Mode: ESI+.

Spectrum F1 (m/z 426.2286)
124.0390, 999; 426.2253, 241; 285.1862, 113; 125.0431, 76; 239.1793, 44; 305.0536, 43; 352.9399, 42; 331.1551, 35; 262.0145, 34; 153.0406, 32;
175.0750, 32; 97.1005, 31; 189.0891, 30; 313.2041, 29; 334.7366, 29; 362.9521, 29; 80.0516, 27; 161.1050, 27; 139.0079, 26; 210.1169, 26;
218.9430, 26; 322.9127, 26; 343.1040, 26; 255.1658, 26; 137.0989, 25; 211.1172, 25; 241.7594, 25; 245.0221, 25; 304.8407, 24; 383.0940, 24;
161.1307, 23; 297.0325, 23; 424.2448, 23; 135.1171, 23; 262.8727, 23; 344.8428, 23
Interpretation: Ion formula probably C25H32NO5+. This scan alone may not settle the call. Confidence 0.88. Elutes at 5.6 min.

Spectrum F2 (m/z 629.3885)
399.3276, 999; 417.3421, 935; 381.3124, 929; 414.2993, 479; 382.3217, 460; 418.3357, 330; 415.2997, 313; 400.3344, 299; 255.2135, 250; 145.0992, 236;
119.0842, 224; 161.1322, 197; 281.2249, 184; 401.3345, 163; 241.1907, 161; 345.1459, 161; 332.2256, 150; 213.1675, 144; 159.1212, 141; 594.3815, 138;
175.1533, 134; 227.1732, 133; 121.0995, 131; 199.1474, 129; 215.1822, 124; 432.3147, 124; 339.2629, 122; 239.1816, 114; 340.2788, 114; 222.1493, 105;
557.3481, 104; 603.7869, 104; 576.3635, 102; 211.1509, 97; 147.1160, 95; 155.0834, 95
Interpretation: Ion formula probably C33H57O11+. This scan alone may not settle the call. Elutes at 5.6 min.

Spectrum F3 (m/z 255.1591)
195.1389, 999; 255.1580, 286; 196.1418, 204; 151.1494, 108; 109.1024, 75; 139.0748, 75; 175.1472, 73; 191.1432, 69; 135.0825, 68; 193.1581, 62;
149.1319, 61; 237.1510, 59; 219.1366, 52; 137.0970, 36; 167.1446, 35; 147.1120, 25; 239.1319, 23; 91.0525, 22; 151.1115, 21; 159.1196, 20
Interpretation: Losses from the precursor: C2H4O2 to 195.1389. Likely formula C14H22O4 ([M+H]+, ion C14H23O4+). This scan alone may not settle the call. Confidence 0.76. Elutes at 5.7 min.

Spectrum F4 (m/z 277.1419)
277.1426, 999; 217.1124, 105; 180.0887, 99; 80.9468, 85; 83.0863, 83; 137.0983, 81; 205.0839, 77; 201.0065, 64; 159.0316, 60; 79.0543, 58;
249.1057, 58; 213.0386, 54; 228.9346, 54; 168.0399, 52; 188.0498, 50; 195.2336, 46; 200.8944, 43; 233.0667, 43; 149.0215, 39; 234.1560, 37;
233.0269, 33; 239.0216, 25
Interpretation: Ion formula C14H22NaO4+; adduct and structure open. This ion alone may not settle the call. Elutes at 5.7 min.

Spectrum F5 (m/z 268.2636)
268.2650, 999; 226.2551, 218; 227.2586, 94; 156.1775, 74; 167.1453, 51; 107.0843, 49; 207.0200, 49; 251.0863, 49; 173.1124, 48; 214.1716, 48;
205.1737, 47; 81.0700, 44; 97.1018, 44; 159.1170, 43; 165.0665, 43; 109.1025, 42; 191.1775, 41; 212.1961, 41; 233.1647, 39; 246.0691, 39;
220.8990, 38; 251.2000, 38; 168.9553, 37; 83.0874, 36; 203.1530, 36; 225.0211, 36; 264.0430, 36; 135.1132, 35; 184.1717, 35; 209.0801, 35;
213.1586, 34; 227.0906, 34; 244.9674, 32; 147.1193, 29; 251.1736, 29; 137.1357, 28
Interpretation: Fragment formulas: 97.1018 C7H13+, 81.0700 C6H9+. Ion formula probably C17H34NO+. Elutes at 5.7 min.

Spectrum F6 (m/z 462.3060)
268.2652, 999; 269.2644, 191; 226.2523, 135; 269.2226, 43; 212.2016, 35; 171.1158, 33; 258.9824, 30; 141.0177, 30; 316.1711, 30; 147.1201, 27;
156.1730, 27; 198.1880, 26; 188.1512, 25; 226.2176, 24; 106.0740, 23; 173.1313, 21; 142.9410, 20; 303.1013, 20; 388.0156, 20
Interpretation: Ion formula probably C23H44NO8+. This spectrum alone may not be enough to confirm it. Elutes at 5.7 min.

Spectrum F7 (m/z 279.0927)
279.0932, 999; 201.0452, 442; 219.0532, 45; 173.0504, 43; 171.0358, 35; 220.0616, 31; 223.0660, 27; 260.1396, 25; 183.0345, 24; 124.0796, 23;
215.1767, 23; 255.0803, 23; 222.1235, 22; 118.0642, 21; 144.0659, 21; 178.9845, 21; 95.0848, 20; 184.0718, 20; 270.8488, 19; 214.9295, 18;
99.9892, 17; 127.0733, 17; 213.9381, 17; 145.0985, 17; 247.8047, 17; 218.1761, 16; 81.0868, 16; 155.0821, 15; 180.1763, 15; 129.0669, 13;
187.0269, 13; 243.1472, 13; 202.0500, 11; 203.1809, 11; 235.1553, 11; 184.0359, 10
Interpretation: Losses from the precursor: C6H6 to 201.0452. Ion formula probably C18H16OP+. Elutes at 5.7 min.

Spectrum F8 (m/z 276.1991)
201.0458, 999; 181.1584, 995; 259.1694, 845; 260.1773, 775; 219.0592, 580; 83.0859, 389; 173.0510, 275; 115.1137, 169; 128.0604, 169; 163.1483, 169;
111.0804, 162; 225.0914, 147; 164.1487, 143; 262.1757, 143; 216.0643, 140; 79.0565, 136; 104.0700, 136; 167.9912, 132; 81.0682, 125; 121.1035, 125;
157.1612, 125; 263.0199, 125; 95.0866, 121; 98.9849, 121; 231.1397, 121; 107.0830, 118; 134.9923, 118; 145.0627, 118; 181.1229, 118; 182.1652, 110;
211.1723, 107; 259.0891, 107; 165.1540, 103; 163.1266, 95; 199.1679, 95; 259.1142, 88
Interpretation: By mass alone: 104.0700 C4H10NO2+, 83.0859 C6H11+. Elutes at 5.7 min.

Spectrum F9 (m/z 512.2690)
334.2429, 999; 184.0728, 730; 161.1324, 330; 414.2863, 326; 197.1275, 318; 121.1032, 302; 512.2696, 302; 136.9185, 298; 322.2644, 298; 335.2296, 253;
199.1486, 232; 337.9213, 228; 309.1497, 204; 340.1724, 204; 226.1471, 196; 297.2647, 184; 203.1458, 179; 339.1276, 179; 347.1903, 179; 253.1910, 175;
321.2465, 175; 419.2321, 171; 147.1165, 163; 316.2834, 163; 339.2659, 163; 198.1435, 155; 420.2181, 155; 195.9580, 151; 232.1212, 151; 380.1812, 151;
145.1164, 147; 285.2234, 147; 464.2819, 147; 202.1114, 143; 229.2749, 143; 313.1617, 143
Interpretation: By mass alone: 161.1324 C12H17+, 147.1165 C11H15+. Elutes at 5.8 min.

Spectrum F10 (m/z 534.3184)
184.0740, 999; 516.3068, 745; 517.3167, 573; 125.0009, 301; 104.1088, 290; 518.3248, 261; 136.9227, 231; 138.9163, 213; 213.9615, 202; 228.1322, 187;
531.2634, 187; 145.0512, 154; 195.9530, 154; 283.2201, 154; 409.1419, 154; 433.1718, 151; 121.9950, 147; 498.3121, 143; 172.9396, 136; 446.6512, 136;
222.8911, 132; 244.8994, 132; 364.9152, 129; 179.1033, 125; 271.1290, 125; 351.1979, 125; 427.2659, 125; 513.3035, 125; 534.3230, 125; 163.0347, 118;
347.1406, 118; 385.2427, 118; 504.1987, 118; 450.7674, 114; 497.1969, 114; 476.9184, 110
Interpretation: Losses from the precursor: H2O to 516.3068. Ion formula C24H50NNaO8P+; adduct and structure open. This ion alone may not settle the call. Elutes at 5.8 min.

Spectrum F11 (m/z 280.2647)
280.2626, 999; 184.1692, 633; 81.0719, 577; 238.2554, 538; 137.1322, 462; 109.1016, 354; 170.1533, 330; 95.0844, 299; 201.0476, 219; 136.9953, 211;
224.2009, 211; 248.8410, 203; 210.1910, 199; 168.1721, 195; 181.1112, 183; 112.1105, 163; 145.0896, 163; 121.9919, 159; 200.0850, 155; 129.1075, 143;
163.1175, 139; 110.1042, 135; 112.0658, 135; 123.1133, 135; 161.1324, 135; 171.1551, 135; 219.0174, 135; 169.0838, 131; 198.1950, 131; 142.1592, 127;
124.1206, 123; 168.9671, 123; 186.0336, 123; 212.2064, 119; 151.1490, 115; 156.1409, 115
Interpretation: Peaks explained: 184.1692 C11H22NO+, 170.1533 C10H20NO+, 137.1322 C10H17+, 109.1016 C8H13+. Tentatively the lipid FA 18:2 amide (C18H33NO, [M+H]+). Much of the strong signal is not assigned to this ion. Elutes at 5.8 min.

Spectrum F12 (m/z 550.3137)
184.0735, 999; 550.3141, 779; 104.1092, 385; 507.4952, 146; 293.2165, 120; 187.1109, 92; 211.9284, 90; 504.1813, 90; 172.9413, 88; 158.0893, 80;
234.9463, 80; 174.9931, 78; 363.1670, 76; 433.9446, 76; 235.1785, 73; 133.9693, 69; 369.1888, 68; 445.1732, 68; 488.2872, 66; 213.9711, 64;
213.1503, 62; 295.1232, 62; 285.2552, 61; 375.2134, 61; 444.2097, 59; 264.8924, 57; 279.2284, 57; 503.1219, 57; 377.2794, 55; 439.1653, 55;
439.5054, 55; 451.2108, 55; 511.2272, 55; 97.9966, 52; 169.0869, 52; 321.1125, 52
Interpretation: Assigned ions: 451.2108 C20H36O9P+, 375.2134 C15H36O8P+, 184.0735 C5H15NO4P+, 169.0869 C9H13O3+. Ion formula probably C26H49NO9P+. Class: Glycerophospholipids. Confidence 0.89. Elutes at 5.8 min.

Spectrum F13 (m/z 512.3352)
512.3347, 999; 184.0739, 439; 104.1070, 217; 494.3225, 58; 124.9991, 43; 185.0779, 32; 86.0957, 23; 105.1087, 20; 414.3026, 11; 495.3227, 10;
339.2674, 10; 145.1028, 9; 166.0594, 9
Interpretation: Peaks explained: 494.3225 C24H49NO7P+, 184.0739 C5H15NO4P+, 124.9991 C2H6O4P+, 104.1070 C5H14NO+, 86.0957 C5H12N+. Tentatively the lipid LPC 16:0;O (C24H50NO8P, [M+H]+). Confidence 0.97. Elutes at 5.8 min.

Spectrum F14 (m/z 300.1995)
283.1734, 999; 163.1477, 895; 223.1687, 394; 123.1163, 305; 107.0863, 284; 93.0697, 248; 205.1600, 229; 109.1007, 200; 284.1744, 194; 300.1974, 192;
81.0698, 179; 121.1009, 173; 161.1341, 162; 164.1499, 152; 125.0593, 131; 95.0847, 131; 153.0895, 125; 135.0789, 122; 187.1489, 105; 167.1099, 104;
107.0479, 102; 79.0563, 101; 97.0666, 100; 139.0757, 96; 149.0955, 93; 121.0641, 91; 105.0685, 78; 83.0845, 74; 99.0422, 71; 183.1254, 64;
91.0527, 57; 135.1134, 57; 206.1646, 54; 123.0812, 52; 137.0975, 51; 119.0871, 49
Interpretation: Losses from the precursor: NH3 to 283.1734. Fragments: 283.1734 C16H27O2S+, 163.1477 C12H19+. Ion formula probably C16H30NO2S+. Confidence 0.78. Elutes at 5.8 min.

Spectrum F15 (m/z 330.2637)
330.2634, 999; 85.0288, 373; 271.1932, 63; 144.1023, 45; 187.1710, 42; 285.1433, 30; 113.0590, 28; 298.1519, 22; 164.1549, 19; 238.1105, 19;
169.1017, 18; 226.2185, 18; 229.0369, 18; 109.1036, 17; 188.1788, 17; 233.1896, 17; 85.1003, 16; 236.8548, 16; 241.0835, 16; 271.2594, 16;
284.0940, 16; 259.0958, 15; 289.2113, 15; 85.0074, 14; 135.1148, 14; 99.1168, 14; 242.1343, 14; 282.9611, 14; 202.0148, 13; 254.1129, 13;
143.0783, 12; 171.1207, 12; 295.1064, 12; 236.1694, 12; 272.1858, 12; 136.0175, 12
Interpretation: Fragment formulas: 144.1023 C7H14NO2+, 113.0590 C6H9O2+, 85.0288 C4H5O2+. Likely formula C18H35NO4 ([M+H]+, ion C18H36NO4+). Class: Fatty Acyls. Confidence 0.82. Elutes at 5.8 min.

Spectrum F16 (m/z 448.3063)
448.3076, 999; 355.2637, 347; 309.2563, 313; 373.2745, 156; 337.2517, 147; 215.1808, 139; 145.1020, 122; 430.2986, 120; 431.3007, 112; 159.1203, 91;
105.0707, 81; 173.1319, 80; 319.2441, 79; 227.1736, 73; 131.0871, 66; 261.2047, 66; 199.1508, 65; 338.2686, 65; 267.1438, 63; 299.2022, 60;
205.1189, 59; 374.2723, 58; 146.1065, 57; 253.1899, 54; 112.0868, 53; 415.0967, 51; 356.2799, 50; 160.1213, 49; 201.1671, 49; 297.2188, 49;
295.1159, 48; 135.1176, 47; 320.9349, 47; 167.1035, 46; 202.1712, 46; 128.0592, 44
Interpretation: Losses from the precursor: C2H5NO2 to 373.2745. Peaks explained: 373.2745 C24H37O3+, 355.2637 C24H35O2+. Ion formula C26H42NO5+; adduct and structure open. Elutes at 5.8 min.

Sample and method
Species: Homo sapiens
Instrument: maXis 4G
Preparation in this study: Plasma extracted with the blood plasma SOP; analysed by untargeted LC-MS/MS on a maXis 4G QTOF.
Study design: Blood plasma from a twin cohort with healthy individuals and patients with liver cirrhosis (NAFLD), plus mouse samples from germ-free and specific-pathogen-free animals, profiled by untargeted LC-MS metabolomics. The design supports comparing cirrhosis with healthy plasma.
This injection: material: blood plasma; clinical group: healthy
Project: Nobel twin study blood plasma
